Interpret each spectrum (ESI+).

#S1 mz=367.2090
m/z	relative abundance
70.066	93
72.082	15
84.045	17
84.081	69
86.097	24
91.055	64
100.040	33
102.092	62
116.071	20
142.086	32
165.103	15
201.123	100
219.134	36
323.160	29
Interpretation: Small ions: 165.103 C9H13N2O+, 142.086 C7H12NO2+, 116.071 C5H10NO2+, 102.092 C5H12NO+, 100.040 C4H6NO2+, 91.055 C7H7+, 86.097 C5H12N+, 84.081 C5H10N+. Commonly read as 91.055 (benzyl or tropylium), 86.097 (leucine or isoleucine immonium), 84.081 (lysine or pipecolate immonium), though other structures fit. tR 544 s.

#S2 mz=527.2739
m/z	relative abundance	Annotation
70.066	36	C4H8N+
72.081	14	C4H10N+
84.081	15	C5H10N+
86.097	33	C5H12N+
100.040	15	C4H6NO2+
107.086	30	C8H11+
116.071	26	C5H10NO2+
138.055	15	C7H8NO2+
175.112	15	C12H15O+
466.257	100
483.117	20
483.281	13
491.251	13
527.276	88	C29H39N2O7+ precursor
Interpretation: Tentative composition C29H39N2O7+. A better scan would help confirm this. tR 552 s.

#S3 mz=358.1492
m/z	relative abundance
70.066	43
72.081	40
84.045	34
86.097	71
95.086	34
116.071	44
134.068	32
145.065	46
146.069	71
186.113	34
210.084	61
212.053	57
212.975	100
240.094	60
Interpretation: Small ions: 116.071 C5H10NO2+, 95.086 C7H11+, 86.097 C5H12N+. Commonly read as 86.097 (leucine or isoleucine immonium), though other structures fit. tR 556 s.

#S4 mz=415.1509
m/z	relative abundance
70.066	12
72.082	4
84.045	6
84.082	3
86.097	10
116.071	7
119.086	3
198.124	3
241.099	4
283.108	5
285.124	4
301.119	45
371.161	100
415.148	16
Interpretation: Mass differences fit CO2 to 371.161. Small ions: 116.071 C5H10NO2+, 86.097 C5H12N+, 84.045 C4H6NO+. tR 540 s.

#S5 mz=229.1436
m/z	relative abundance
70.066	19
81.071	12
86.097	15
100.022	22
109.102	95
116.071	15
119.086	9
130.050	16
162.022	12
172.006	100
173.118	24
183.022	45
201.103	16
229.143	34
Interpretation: Small ions: 173.118 C9H17O3+, 109.102 C8H13+, 86.097 C5H12N+, 81.071 C6H9+. Commonly read as 86.097 (leucine or isoleucine immonium), though other structures fit. tR 541 s.

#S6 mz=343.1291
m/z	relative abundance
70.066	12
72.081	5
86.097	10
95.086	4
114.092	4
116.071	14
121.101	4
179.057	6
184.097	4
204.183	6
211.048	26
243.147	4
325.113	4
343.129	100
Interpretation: Small ions: 121.101 C9H13+, 116.071 C5H10NO2+, 114.092 C6H12NO+, 95.086 C7H11+, 86.097 C5H12N+, 72.081 C4H10N+. Commonly read as 86.097 (leucine or isoleucine immonium), though other structures fit. tR 541 s.

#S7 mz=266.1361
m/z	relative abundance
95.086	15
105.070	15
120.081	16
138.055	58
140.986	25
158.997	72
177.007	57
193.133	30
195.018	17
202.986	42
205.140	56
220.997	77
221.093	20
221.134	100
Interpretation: Small ions: 95.086 C7H11+. tR 549 s.

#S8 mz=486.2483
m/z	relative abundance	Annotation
70.066	50	C4H8N+
72.082	41	C4H10N+
86.097	86	C5H12N+
107.086	66	C8H11+
126.055	44	C6H8NO2+
131.086	41	C10H11+
159.117	100	C12H15+
160.120	77
172.088	74	C12H12O+•
173.092	54
187.112	75	C13H15O+
188.115	64
437.216	40
455.226	73
Interpretation: Tentative composition C27H36NO7+. tR 552 s.

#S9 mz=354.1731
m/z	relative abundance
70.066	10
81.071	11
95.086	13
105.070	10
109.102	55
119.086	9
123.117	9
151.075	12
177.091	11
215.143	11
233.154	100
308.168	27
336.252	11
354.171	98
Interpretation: Mass differences fit CH2O2 to 308.168. Ranked ion formulas (unconfirmed): C18H28NO4S+ (score 0.85, explains 79%). Top candidate: [M+H]+ of C18H27NO4S. Under C18H28NO4S+: fragments: 308.168 C17H26NO2S+, 233.154 C15H21O2+, 215.143 C15H19O+, 177.091 C11H13O2+, 151.075 C9H11O2+, 123.117 C9H15+, 119.086 C9H11+, 109.102 C8H13+, 105.070 C8H9+, 95.086 C7H11+, 81.071 C6H9+, 70.066 C4H8N+. tR 557 s.

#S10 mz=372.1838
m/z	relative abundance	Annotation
81.071	97	C6H9+
93.070	27	C7H9+
95.086	48	C7H11+
99.045	43	C5H7O2+
105.070	33	C8H9+
107.086	28	C8H11+
119.086	39	C9H11+
120.996	40	C3H5O3S+
123.117	36	C9H15+
127.039	43	C6H7O3+
133.101	31	C10H13+
138.022	100	C3H8NO3S+
161.133	47	C12H17+
189.164	34	C14H21+ (loss of C4H9NO5S)
Interpretation: Tentative composition C18H30NO5S+. This ion alone may not settle the call. tR 551 s.

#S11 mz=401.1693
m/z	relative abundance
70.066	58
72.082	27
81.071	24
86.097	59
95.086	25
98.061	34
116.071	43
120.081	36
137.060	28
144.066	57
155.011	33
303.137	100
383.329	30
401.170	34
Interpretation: Small ions: 144.066 C6H10NO3+, 120.081 C8H10N+, 116.071 C5H10NO2+, 98.061 C5H8NO+, 95.086 C7H11+, 86.097 C5H12N+. Commonly read as 120.081 (phenylalanine immonium), 86.097 (leucine or isoleucine immonium), though other structures fit. tR 560 s.

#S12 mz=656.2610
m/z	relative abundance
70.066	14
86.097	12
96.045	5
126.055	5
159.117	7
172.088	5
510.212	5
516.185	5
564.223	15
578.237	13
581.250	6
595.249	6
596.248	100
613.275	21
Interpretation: Small ions: 159.117 C12H15+, 126.055 C6H8NO2+, 86.097 C5H12N+. tR 543 s.

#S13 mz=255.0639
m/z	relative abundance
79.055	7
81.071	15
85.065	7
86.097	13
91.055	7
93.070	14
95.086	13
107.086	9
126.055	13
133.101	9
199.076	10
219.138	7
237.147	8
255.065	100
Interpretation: Small ions: 126.055 C6H8NO2+, 95.086 C7H11+, 93.070 C7H9+, 91.055 C7H7+, 86.097 C5H12N+, 85.065 C5H9O+, 81.071 C6H9+. Commonly read as 91.055 (benzyl or tropylium), 86.097 (leucine or isoleucine immonium), though other structures fit. Ranked ion formulas (unconfirmed): C9H12N4O3P+ (score 0.36, explains 63%). tR 554 s.

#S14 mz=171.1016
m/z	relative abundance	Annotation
71.086	10	C5H11+ (loss of C4H4O3)
79.055	30	C6H7+ (loss of C3H8O3)
81.071	100	C6H9+ (loss of C3H6O3)
83.050	13	C5H7O+ (loss of C4H8O2)
83.086	42	C6H11+ (loss of C3H4O3)
84.045	23
86.061	24
93.070	23	C7H9+ (loss of C2H6O3)
95.086	11	C7H11+ (loss of C2H4O3)
97.065	11	C6H9O+ (loss of C3H6O2)
97.102	51	C7H13+ (loss of C2H2O3)
107.086	34	C8H11+ (loss of CH2O2 + H2O)
111.081	12	C7H11O+ (loss of C2H4O2)
125.096	21	C8H13O+ (loss of CH2O2)
Interpretation: Likely formula C9H14O3 ([M+H]+, ion C9H15O3+). tR 547 s.

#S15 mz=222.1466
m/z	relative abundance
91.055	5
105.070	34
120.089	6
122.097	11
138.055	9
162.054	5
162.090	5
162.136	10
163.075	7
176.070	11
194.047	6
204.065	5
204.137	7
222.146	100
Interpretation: Tentative composition C11H21NNaO2+. This ion alone may not settle the call. tR 551 s.

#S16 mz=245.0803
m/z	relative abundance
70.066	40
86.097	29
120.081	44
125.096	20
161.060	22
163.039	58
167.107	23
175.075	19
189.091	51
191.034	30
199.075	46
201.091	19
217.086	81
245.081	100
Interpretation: Mass differences fit CO to 217.086, CO2 to 201.091, CH2O2 to 199.075. Small ions: 125.096 C8H13O+, 86.097 C5H12N+. Commonly read as 86.097 (leucine or isoleucine immonium), though other structures fit. tR 545 s.

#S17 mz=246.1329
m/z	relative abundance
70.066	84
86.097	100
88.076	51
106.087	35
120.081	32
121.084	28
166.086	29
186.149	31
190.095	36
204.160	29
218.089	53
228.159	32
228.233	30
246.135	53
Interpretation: Small ions: 120.081 C8H10N+, 106.087 C4H12NO2+, 88.076 C4H10NO+, 86.097 C5H12N+. Commonly read as 120.081 (phenylalanine immonium), 86.097 (leucine or isoleucine immonium), though other structures fit. tR 543 s.

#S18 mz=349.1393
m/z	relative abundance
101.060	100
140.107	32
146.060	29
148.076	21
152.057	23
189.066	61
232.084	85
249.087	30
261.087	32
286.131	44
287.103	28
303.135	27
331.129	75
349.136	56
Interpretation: Reads as metal adduct ion. tR 550 s.

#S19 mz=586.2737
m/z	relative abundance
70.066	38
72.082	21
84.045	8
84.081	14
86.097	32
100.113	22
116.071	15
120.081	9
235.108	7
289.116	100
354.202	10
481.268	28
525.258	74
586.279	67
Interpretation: Small ions: 120.081 C8H10N+, 116.071 C5H10NO2+, 100.113 C6H14N+, 86.097 C5H12N+, 84.081 C5H10N+, 84.045 C4H6NO+. Commonly read as 86.097 (leucine or isoleucine immonium), though other structures fit. tR 554 s.

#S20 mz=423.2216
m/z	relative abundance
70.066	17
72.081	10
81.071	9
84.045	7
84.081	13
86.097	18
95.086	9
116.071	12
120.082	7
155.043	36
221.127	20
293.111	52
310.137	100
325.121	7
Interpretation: Small ions: 116.071 C5H10NO2+, 95.086 C7H11+, 86.097 C5H12N+, 84.081 C5H10N+, 84.045 C4H6NO+. Commonly read as 86.097 (leucine or isoleucine immonium), though other structures fit. tR 550 s.

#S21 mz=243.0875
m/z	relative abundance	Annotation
86.097	7
151.050	11	C7H7N2O2+ (loss of C5H4N2)
169.065	4
171.080	7
172.087	33	C10H10N3+ (loss of C2HNO2)
175.075	9
183.022	6
185.038	16
187.075	4
197.060	5
198.066	6	C11H8N3O+ (loss of CH3NO)
216.077	26	C11H10N3O2+ (loss of HCN)
225.054	5	C12H7N3O2+•
243.088	100	C12H11N4O2+ precursor
Interpretation: [M+H]+ of C12H10N4O2; best candidate, uncertain: lumichrome, Cc1cc2nc3[nH]c(=O)[nH]c(=O)c3nc2cc1C. Class: Pteridines and derivatives. tR 548 s.
Chance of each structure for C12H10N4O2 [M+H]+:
  lumichrome, Cc1cc2nc3[nH]c(=O)[nH]c(=O)c3nc2cc1C (58%)
  9,10-dimethylbenzo[g]pteridine-2,4-dione, Cc1cccc2nc3c(=O)[nH]c(=O)nc-3n(C)c12 (10%)
  none of these (32%)

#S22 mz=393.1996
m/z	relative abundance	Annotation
140.068	3
232.131	3
250.141	15	C12H21NNaO3+ (loss of C6H9NO3)
275.173	2
289.189	2
305.183	4
349.210	100	C17H30N2NaO4+ (loss of CO2)
393.198	60	C18H30N2NaO6+ precursor
Interpretation: Likely formula C18H30N2O6 ([M+Na]+, ion C18H30N2NaO6+). Class: Carboxylic acids and derivatives. tR 546 s.

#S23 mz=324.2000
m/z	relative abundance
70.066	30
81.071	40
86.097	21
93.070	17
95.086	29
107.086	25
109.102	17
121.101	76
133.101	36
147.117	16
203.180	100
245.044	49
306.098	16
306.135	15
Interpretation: Small ions: 147.117 C11H15+, 133.101 C10H13+, 121.101 C9H13+, 109.102 C8H13+, 107.086 C8H11+, 95.086 C7H11+, 93.070 C7H9+, 81.071 C6H9+. tR 544 s.

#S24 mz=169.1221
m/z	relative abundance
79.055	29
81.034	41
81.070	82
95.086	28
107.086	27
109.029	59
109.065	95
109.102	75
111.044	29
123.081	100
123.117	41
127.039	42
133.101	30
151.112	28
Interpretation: Mass differences fit 2 H2O to 133.101, CH2O2 to 123.117, C2H6O to 123.081, C2H4O2 to 109.102. Small ions: 151.112 C10H15O+, 123.117 C9H15+, 123.081 C8H11O+, 111.044 C6H7O2+, 109.102 C8H13+, 109.065 C7H9O+, 107.086 C8H11+, 95.086 C7H11+, 81.070 C6H9+, 81.034 C5H5O+, 79.055 C6H7+. tR 560 s.

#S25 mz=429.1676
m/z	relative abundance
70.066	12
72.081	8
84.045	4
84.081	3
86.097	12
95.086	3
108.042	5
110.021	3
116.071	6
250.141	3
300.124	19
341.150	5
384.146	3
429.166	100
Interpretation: Small ions: 116.071 C5H10NO2+, 95.086 C7H11+, 86.097 C5H12N+, 84.081 C5H10N+, 84.045 C4H6NO+. Commonly read as 86.097 (leucine or isoleucine immonium), 84.081 (lysine or pipecolate immonium), 84.045 (glutamate or glutamine fragment), though other structures fit. tR 561 s.

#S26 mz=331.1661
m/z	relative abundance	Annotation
70.066	14	C4H8N+
72.081	16	C4H10N+
84.045	16	C4H6NO+
86.097	20	C5H12N+
109.076	11	C6H9N2+
116.071	30	C5H10NO2+
130.050	9	C5H8NO3+
137.071	71	C7H9N2O+ (loss of C11H14O3)
177.102	20	C10H13N2O+ (loss of C8H10O3)
191.118	43	C11H15N2O+ (loss of C7H8O3)
219.113	25	C12H15N2O2+ (loss of C6H8O2)
237.124	25	C12H17N2O3+ (loss of C6H6O)
313.155	28	C18H21N2O3+ (loss of H2O)
331.165	100	C18H23N2O4+ precursor
Interpretation: Likely formula C18H22N2O4 ([M+H]+, ion C18H23N2O4+). tR 545 s.

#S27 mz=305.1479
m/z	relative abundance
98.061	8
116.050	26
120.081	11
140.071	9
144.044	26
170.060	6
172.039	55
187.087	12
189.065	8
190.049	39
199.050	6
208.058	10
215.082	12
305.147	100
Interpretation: Small ions: 140.071 C7H10NO2+, 120.081 C8H10N+, 98.061 C5H8NO+. Commonly read as 120.081 (phenylalanine immonium), though other structures fit. tR 558 s.

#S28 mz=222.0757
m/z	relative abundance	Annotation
91.055	4
93.070	6	C7H9+ (loss of C4H3NO4)
95.050	2
103.055	4
121.065	97	C8H9O+ (loss of C3H3NO3)
125.024	6	C6H5O3+ (loss of C5H7NO)
127.039	5	C6H7O3+ (loss of C5H5NO)
146.060	3
150.055	2
164.071	100	C9H10NO2+ (loss of C2H2O2)
178.032	4
178.086	4	C10H12NO2+ (loss of CO2)
206.081	14
Interpretation: Tentative composition C11H12NO4+. tR 540 s.

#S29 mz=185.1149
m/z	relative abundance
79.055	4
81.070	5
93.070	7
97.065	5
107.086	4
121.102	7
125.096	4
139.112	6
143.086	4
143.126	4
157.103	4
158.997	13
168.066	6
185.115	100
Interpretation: Unknown. tR 542 s.

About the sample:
Sample origin: Streptomyces clavuligerus
Strain: ATCC 27064
Study: Streptomyces clavuligerus Lab
Keywords: Specialized metabolites
